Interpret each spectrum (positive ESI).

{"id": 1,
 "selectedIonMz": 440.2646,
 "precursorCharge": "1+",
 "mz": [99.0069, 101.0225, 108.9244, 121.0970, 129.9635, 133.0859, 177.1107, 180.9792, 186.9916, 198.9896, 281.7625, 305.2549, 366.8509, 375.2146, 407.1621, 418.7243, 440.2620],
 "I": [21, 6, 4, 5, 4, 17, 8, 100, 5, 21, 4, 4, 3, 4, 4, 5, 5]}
Tentatively Docusate, CCCCC(CC)COC(=O)CC(C(=O)OCC(CC)CCCC)S(=O)(=O)O (C20H38O7S, [M+NH4]+). Estimated probability 0.63. tR 13.1 min.
Fragment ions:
  440.2620: C20H42NO7S+ (precursor)
  198.9896: C4H7O7S+
  180.9792: C4H5O6S+
  177.1107: C8H17O4+
  133.0859: C6H13O3+
  101.0225: C4H5O3+
  99.0069: C4H3O3+
Ranked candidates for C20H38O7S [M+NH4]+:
  Docusate, CCCCC(CC)COC(=O)CC(C(=O)OCC(CC)CCCC)S(=O)(=O)O 0.63
  1,4-dioctoxy-1,4-dioxobutane-2-sulfonic acid, CCCCCCCCOC(=O)CC(C(=O)OCCCCCCCC)S(=O)(=O)O 0.07
  1,4-di(octan-3-yloxy)-1,4-dioxobutane-2-sulfonic acid, CCCCCC(CC)OC(=O)CC(C(=O)OC(CC)CCCCC)S(=O)(=O)O 0.04
  4-hexadecoxy-4-oxo-3-sulfobutanoic acid, CCCCCCCCCCCCCCCCOC(=O)C(CC(=O)O)S(=O)(=O)O 0.04
  1,4-di(octan-4-yloxy)-1,4-dioxobutane-2-sulfonic acid, CCCCC(CCC)OC(=O)CC(C(=O)OC(CCC)CCCC)S(=O)(=O)O 0.03
  not listed 0.19

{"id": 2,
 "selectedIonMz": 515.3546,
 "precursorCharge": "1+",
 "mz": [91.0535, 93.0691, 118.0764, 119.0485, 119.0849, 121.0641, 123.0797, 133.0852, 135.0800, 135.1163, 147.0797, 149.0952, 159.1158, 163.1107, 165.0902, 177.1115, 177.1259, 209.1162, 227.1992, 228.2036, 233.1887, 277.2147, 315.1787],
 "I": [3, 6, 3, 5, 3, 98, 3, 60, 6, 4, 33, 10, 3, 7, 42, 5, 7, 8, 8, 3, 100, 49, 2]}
Tentatively CC(C)(C)CC(C)(C)c1ccc(OCCOCCOCCOCCOCCOCCOCCO)cc1 (C28H50O8, [M+H]+). Estimated probability 0.66. tR 13.2 min.
Fragment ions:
  277.2147: C18H29O2+
  233.1887: C16H25O+
  227.1992: C14H27O2+
  209.1162: C12H17O3+
  177.1259: C12H17O+
  165.0902: C10H13O2+
  163.1107: C11H15O+
  149.0952: C10H13O+
  147.0797: C10H11O+
  135.1163: C10H15+
  135.0800: C9H11O+
  121.0641: C8H9O+
  119.0485: C8H7O+
  93.0691: C7H9+
Ranked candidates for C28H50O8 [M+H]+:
  CC(C)(C)CC(C)(C)c1ccc(OCCOCCOCCOCCOCCOCCOCCO)cc1 0.66
  CCCCCCCCc1ccc(OCCOCCOCCOCCOCCOCCOCCO)cc1 0.03
  not listed 0.31

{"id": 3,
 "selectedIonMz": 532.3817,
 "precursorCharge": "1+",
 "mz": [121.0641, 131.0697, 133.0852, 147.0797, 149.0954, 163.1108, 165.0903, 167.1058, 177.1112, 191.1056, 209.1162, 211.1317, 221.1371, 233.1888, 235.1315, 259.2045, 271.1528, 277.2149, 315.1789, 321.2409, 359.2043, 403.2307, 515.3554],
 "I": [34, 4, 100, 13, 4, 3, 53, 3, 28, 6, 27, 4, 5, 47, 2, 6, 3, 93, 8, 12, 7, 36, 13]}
Likely CC(C)(C)CC(C)(C)c1ccc(OCCOCCOCCOCCOCCOCCOCCO)cc1 (C28H50O8, [M+NH4]+). Estimated probability 0.74. tR 13.2 min.
Fragment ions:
  515.3554: C28H51O8+ loss of NH3
  403.2307: C20H35O8+ (piece *c1ccc(OCCOCCOCCOCCOCCOCCOCCO)cc1)
  359.2043: C18H31O7+ loss of C10H23NO
  315.1789: C16H27O6+
  277.2149: C18H29O2+ (piece *CCOCCOc1ccc(C(C)(C)CC(C)(C)C)cc1)
  259.2045: C18H27O+
  233.1888: C16H25O+ (piece *CCOc1ccc(C(C)(C)CC(C)(C)C)cc1)
  209.1162: C12H17O3+
  191.1056: C12H15O2+
  165.0903: C10H13O2+
  149.0954: C10H13O+
  147.0797: C10H11O+
  121.0641: C8H9O+
Ranked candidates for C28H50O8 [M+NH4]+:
  CC(C)(C)CC(C)(C)c1ccc(OCCOCCOCCOCCOCCOCCOCCO)cc1 0.74
  not listed 0.26

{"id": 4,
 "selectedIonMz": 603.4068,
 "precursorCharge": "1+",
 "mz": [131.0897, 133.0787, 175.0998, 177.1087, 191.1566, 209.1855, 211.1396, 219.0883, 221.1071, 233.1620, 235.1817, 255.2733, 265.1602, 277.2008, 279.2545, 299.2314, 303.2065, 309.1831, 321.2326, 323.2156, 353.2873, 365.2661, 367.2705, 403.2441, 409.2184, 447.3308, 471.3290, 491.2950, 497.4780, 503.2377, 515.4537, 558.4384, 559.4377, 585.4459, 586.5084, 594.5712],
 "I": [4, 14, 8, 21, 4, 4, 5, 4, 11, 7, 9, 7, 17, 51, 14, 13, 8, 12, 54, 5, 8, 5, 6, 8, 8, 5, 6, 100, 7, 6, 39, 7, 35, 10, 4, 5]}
Best ion formula, uncertain: C32H59O10+. A better scan would help confirm this. Much of the strong signal is not assigned to this ion. tR 13.3 min.

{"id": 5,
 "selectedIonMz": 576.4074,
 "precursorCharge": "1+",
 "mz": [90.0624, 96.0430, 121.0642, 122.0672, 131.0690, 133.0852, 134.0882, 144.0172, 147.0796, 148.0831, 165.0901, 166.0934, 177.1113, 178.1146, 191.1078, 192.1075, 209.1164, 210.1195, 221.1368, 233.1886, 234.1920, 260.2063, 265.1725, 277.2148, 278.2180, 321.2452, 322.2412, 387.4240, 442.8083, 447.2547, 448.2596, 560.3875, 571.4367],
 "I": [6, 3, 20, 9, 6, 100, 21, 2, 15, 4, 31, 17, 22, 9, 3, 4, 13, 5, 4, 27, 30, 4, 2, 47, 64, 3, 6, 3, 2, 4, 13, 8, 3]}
[M+NH4]+ of C30H54O9; a weak lead is Anapoe-X-114, CC(C)(C)CC(C)(C)c1ccc(OCCOCCOCCOCCOCCOCCOCCOCCO)cc1 or something close to it. Estimated probability 0.52. tR 13.3 min.
Fragment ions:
  447.2547: C22H39O9+ loss of C8H19N
  277.2148: C18H29O2+
  233.1886: C16H25O+
  221.1368: C10H21O5+
  209.1164: C12H17O3+
  177.1113: C8H17O4+
  165.0901: C10H13O2+
  147.0796: C10H11O+
  133.0852: C6H13O3+
  131.0690: C6H11O3+
  121.0642: C8H9O+
Ranked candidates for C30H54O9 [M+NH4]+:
  Anapoe-X-114, CC(C)(C)CC(C)(C)c1ccc(OCCOCCOCCOCCOCCOCCOCCOCCO)cc1 0.47
  CCCCCCCCc1ccc(OCCOCCOCCOCCOCCOCCOCCOCCO)cc1 0.08
  not listed 0.45

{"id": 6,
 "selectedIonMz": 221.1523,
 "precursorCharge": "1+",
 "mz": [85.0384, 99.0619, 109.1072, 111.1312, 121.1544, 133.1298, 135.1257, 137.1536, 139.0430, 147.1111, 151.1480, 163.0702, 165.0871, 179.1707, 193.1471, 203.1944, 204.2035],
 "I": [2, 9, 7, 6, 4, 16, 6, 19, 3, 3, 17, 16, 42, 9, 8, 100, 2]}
Ion formula C14H21O2+; adduct and structure open. A better scan would help confirm this. Much of the strong signal is not assigned to this ion. tR 13.6 min.

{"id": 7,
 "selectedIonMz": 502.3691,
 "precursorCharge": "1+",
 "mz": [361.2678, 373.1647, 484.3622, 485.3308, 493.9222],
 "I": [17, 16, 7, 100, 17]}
Ion formula C27H52NO7+; adduct and structure open. A better scan would help confirm this. tR 13.6 min.

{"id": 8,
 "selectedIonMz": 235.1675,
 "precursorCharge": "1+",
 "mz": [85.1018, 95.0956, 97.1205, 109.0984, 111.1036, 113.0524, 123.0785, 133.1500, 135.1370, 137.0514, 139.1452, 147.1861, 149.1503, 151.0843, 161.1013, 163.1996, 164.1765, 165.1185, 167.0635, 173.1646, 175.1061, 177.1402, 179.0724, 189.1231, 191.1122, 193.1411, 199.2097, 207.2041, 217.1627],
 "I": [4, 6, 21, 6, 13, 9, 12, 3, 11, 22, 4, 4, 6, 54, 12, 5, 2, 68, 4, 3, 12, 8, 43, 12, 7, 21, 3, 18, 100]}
Best ion formula, uncertain: C15H23O2+. Much of the strong signal is not assigned to this ion. tR 13.8 min.

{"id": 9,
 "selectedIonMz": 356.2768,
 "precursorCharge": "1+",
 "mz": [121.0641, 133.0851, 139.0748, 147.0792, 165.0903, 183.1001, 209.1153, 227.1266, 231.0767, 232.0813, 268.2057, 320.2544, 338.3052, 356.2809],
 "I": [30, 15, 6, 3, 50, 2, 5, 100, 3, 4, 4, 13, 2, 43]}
Tentatively CC(C)(C)CC(C)(C)c1ccc(OCCOCCOCCO)cc1 (C20H34O4, [M+NH4]+). Class: Benzene and substituted derivatives. Estimated probability 0.52. tR 13.9 min.
Fragment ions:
  356.2809: C20H38NO4+ (precursor)
  227.1266: C12H19O4+ loss of C8H19N
  165.0903: C10H13O2+ loss of C10H25NO2
  139.0748: C8H11O2+
  121.0641: C8H9O+
Ranked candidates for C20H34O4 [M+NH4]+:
  CC(C)(C)CC(C)(C)c1ccc(OCCOCCOCCO)cc1 0.52
  CCCCCC(C)(C)c1ccc(OCCOCCOCCO)cc1 0.06
  not listed 0.42

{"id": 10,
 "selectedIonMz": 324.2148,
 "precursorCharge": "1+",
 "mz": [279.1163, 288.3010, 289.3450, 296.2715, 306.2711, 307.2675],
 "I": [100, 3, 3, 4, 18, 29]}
Best ion formula, uncertain: C18H30NO4+. A better scan would help confirm this. Much of the strong signal is not assigned to this ion. tR 13.9 min.

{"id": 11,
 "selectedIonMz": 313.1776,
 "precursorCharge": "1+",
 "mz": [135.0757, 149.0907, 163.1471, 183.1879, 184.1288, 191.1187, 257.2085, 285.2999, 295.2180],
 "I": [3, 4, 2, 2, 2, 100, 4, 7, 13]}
Ion formula C20H25O3+; adduct and structure open. A better scan would help confirm this. Much of the strong signal is not assigned to this ion. tR 14.0 min.

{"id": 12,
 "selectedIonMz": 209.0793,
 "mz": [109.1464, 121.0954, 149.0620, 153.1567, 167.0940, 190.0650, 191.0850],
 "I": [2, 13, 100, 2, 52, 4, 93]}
Best ion formula, uncertain: C11H13O4+. Much of the strong signal is not assigned to this ion. tR 14.0 min.

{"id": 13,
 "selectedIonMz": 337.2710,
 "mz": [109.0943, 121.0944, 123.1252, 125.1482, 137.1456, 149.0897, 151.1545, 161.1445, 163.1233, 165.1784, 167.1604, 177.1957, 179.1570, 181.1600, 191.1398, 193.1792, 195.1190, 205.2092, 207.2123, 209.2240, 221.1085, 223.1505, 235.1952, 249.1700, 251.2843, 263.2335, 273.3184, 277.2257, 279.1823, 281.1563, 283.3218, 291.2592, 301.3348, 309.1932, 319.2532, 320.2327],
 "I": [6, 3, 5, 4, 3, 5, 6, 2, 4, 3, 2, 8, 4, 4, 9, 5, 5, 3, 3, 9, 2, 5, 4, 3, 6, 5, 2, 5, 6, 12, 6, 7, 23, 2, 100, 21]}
Ion formula C21H37O3+; adduct and structure open. A better scan would help confirm this. Much of the strong signal is not assigned to this ion. tR 14.2 min.

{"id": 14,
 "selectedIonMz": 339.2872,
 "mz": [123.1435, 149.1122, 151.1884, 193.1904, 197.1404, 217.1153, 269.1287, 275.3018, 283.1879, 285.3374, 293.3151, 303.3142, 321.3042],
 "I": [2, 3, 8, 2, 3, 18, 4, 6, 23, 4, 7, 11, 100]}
Ion formula C21H39O3+; adduct and structure open. A better scan would help confirm this. Much of the strong signal is not assigned to this ion. tR 14.2 min.

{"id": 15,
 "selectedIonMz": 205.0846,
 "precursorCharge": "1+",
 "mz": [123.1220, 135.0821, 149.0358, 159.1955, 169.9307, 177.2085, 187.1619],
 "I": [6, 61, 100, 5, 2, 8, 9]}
Best ion formula, uncertain: C12H13O3+. A better scan would help confirm this. Much of the strong signal is not assigned to this ion. tR 14.3 min.

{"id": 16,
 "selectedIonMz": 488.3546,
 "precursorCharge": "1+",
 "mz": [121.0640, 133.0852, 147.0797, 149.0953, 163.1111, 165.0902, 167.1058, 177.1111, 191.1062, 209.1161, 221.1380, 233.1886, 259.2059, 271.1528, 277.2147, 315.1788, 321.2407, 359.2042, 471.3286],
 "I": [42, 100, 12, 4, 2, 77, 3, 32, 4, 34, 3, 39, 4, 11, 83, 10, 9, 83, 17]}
Likely CC(C)(C)CC(C)(C)c1ccc(OCCOCCOCCOCCOCCOCCO)cc1 (C26H46O7, [M+NH4]+). Estimated probability 0.73. tR 14.3 min.
Fragment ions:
  471.3286: C26H47O7+ loss of NH3
  359.2042: C18H31O7+ (piece *c1ccc(OCCOCCOCCOCCOCCOCCO)cc1)
  315.1788: C16H27O6+ loss of C10H23NO
  271.1528: C14H23O5+
  233.1886: C16H25O+ (piece *CCOc1ccc(C(C)(C)CC(C)(C)C)cc1)
  209.1161: C12H17O3+
  191.1062: C12H15O2+
  165.0902: C10H13O2+
  147.0797: C10H11O+
  121.0640: C8H9O+
Ranked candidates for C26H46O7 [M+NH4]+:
  CC(C)(C)CC(C)(C)c1ccc(OCCOCCOCCOCCOCCOCCO)cc1 0.73
  not listed 0.27

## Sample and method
Organism: Homo sapiens
Instrument: LTQ Orbitrap Velos
Extract: MPLEx chloroform phase (lipids)
Method: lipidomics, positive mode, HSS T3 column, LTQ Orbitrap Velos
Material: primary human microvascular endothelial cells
Time: 24 h
Treatment: mock infection
Data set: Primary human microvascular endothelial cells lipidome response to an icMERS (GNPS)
